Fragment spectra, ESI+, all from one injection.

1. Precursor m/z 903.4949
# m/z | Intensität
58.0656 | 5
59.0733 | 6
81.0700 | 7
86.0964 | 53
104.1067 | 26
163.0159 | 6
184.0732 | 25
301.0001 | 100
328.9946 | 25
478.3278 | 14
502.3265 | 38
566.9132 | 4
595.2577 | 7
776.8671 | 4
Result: No formula scored well. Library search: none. RT = 8.4 min

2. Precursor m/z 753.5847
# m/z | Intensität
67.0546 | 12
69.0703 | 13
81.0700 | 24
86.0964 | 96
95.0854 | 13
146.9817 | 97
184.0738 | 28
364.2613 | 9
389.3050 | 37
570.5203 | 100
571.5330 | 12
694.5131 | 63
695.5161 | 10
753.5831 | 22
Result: Likely the lipid SM 36:1;O2 (C41H83N2O6P, [M+Na]+). Confidence 0.89. RT = 8.6 min.
Annotated peaks: 67.0546: C5H7+ | 69.0703: C5H9+ | 81.0700: C6H9+ | 86.0964: C5H12N+ | 95.0854: C7H11+ | 146.9817: C2H5NaO4P+ | 570.5203: C36H69NNaO2+ | 694.5131: C38H74NNaO6P+ loss of C3H9N | 753.5831: precursor

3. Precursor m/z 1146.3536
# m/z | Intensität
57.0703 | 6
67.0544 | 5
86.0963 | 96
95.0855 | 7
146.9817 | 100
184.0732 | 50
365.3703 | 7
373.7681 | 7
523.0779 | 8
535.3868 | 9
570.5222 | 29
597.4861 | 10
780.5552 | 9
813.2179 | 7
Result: No formula scored well. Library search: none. RT = 8.9 min

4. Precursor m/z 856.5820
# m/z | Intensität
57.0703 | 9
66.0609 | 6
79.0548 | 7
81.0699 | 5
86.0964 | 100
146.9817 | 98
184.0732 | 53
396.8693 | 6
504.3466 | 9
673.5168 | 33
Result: A weak lead: PC 40:6, C48H84NO8P, [M+Na]+. Confidence 0.51. RT = 8.9 min.
Annotated peaks: 57.0703: C4H9+ | 79.0548: C6H7+ | 81.0699: C6H9+ | 86.0964: C5H12N+ | 146.9817: C2H5NaO4P+

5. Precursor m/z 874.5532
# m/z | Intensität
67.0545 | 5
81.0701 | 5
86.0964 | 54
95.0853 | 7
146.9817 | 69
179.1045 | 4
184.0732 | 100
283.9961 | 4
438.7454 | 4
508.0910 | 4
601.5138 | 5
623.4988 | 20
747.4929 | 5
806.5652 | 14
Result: No formula scored well. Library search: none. RT = 9.1 min

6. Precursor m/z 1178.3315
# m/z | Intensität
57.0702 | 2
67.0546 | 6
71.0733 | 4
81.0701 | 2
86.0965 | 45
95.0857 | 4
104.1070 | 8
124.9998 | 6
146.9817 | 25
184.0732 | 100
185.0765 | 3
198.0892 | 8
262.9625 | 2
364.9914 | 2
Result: No formula scored well. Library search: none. RT = 9.2 min

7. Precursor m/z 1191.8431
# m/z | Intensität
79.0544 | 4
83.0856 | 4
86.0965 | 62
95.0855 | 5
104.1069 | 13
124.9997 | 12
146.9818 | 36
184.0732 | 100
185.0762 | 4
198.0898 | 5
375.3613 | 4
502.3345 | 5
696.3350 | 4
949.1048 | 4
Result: No formula scored well. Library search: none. RT = 9.2 min

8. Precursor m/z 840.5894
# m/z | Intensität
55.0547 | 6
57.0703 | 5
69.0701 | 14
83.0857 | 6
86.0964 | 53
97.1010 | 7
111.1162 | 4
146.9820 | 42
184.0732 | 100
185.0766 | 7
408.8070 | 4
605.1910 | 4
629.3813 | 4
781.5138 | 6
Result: Best ion formula, uncertain: C48H84NNaO7P+. Class: Glycerophospholipids. Confidence 0.71. RT = 9.4 min.
Annotated peaks: 55.0547: C4H7+ | 57.0703: C4H9+ | 69.0701: C5H9+ | 83.0857: C6H11+ | 86.0964: C5H12N+ | 97.1010: C7H13+ | 146.9820: C2H5NaO4P+ | 781.5138: C45H75NaO7P+ loss of C3H9N

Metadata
Sample origin: Homo sapiens
MS platform: Q Exactive
Sample: material: serum (NIST SRM 1950); extract: 80% ethanol; dose: dilution factor 125; method: Kinetex 1.3 um C18
Study: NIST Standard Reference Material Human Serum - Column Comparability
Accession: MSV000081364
